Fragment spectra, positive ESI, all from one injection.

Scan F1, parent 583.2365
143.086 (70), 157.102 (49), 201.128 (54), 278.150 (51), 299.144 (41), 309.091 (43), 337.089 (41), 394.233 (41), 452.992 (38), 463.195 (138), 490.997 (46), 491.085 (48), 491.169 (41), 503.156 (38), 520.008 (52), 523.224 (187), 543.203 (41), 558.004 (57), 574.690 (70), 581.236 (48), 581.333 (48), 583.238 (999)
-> Best ion formula, uncertain: C26H40NaO13+. This scan alone may not settle the call. Eluted at 3.6 min.

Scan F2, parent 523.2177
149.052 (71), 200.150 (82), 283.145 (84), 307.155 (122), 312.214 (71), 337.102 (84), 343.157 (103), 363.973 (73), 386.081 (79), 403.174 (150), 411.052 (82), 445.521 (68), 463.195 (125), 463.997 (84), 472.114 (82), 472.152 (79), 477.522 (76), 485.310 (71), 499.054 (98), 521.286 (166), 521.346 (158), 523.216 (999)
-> Best ion formula, uncertain: C24H36NaO11+. This scan alone may not settle the call. Eluted at 3.6 min.

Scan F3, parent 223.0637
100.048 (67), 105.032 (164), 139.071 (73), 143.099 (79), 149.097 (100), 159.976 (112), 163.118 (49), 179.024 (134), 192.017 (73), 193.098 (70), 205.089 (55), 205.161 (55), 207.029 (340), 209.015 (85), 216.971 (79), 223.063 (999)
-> Likely siloxane background ion. This scan alone may not settle the call. Estimated probability 0.93. Eluted at 3.6 min.

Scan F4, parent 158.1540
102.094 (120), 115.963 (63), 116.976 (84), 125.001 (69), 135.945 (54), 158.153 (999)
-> Best ion formula, uncertain: C9H20NO+. Eluted at 3.6 min.

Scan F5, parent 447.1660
105.031 (93), 106.031 (86), 149.022 (300, C8H5O3+), 149.060 (999, C9H9O2+), 150.062 (123), 191.996 (62), 193.088 (374), 213.126 (74, C15H17O+), 234.154 (66), 237.075 (138, C12H13O5+), 273.114 (86, C16H17O4+ (loss of C7H10O5)), 281.101 (69, C14H17O6+ (loss of C9H10O3)), 341.104 (76, C19H17O6+ (loss of C4H10O3)), 363.211 (59), 403.699 (86), 407.058 (106), 426.064 (81), 429.229 (76), 430.318 (64), 445.182 (69), 445.253 (140), 445.308 (98)
-> Likely formula C23H26O9 ([M+H]+, ion C23H27O9+). Class: Benzene and substituted derivatives. This scan alone may not settle the call. Estimated probability 0.75. Eluted at 3.7 min.
Chance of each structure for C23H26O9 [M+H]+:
  O=C(OCCOCCOC(=O)c1ccccc1C(=O)OCCOCCO)c1ccccc1 (in silico), p=0.12
  other, p=0.88

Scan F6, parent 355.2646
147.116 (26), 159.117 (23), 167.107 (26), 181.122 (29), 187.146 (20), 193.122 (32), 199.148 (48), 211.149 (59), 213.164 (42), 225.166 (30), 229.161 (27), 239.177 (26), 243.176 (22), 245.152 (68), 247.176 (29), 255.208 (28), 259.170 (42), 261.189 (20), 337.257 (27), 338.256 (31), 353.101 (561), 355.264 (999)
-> Ion formula C24H35O2+; adduct and structure open. This scan alone may not settle the call. Eluted at 3.7 min.

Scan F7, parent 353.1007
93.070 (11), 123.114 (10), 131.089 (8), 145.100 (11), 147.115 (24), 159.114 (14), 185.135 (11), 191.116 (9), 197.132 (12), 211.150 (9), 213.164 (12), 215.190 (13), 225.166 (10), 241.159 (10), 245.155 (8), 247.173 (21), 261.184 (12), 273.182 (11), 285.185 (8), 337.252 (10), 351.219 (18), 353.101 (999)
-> Ion formula C18H18NaO6+; adduct and structure open. This ion alone may not settle the call. Eluted at 3.7 min.

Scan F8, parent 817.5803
123.080 (53, C8H11O+), 157.091 (53), 213.169 (53), 281.173 (138, C16H25O4+), 291.014 (64, C13H7O8+), 355.264 (988, C24H35O2+), 356.266 (219), 372.826 (66), 373.279 (999), 374.270 (57), 391.251 (72), 391.284 (117, C24H39O4+), 414.272 (55), 612.295 (57), 620.307 (68), 668.380 (68), 738.718 (74), 773.127 (91), 777.352 (64), 799.563 (183, C48H79O9+ (loss of H2O)), 815.322 (77), 817.582 (291, C48H81O10+ precursor)
-> Ion formula C48H81O10+; adduct and structure open. Estimated probability 0.92. Eluted at 3.7 min.

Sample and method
Source: Homo sapiens
Acquired on: maXis
Study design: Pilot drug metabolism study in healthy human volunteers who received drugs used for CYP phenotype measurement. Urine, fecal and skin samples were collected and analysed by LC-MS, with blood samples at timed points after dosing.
Clinical group: healthy
Material: feces
Title: DrugMetabolism
